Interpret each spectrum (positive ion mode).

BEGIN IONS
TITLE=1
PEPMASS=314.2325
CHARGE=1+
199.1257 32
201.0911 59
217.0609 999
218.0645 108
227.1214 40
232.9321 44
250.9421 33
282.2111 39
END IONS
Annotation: Ion formula probably C17H32NO4+. A better scan would help confirm this. Much of the strong signal is not assigned to this ion. RT = 3.0 min

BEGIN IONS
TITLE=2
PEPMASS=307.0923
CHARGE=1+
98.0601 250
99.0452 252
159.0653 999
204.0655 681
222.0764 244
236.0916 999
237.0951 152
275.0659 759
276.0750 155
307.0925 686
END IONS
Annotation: Precursor loses CH4O to 275.0659. Tentative formulas, best first: C14H15N2O6+ (71% of fragment height). If right, neutral C14H14N2O6, [M+H]+. Under C14H15N2O6+: fragment formulas: 275.0659 C13H11N2O5+, 236.0916 C12H14NO4+, 222.0764 C11H12NO4+, 204.0655 C11H10NO3+, 159.0653 C7H11O4+, 98.0601 C5H8NO+. RT = 3.0 min

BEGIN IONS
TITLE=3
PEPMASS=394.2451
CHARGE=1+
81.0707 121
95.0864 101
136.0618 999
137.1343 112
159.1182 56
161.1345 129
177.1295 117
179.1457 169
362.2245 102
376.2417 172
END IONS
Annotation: By mass alone: 95.0864 C7H11+, 81.0707 C6H9+. RT = 3.3 min

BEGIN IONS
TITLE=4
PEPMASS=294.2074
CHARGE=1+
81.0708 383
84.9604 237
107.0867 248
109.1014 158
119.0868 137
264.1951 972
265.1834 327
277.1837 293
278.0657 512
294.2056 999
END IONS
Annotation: Ion formula probably C17H28NO3+. RT = 3.3 min

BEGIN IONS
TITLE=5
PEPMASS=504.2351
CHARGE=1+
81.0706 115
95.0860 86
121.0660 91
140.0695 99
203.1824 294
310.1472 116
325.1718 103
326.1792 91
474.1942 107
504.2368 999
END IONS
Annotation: By mass alone: 95.0860 C7H11+, 81.0706 C6H9+. RT = 3.5 min

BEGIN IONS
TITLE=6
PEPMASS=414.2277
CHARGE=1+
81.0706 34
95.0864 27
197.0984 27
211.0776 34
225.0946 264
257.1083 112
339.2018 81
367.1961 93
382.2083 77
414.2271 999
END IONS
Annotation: Ion formula probably C24H32NO5+. This ion alone may not settle the call. RT = 3.5 min

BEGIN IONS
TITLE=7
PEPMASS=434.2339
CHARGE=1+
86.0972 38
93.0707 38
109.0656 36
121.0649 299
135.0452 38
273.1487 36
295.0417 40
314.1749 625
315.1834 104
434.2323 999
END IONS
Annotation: By mass alone: 109.0656 C7H9O+, 93.0707 C7H9+, 86.0972 C5H12N+. Tentative formulas, best first: C27H32NO4+ (64% of fragment height). RT = 3.6 min

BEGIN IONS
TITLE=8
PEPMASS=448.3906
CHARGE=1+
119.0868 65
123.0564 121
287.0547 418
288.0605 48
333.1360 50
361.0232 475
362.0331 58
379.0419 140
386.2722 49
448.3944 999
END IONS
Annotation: No confident match or formula. RT = 3.8 min

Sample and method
Species: Zea mays with Bacillus subtilis
Acquired on: Q-Exactive
Study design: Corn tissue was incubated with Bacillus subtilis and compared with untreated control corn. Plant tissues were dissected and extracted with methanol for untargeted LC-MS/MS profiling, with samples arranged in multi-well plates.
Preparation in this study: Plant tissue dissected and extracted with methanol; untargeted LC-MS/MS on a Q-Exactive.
Treatment: Bacillus subtilis inoculation
Material: corn plant tissue
Extract: methanol
Project: Corn-Bacillus Interaction V
Tags: Metabolomics, LC-MS/MS, Corn, Plant Microbe interaction
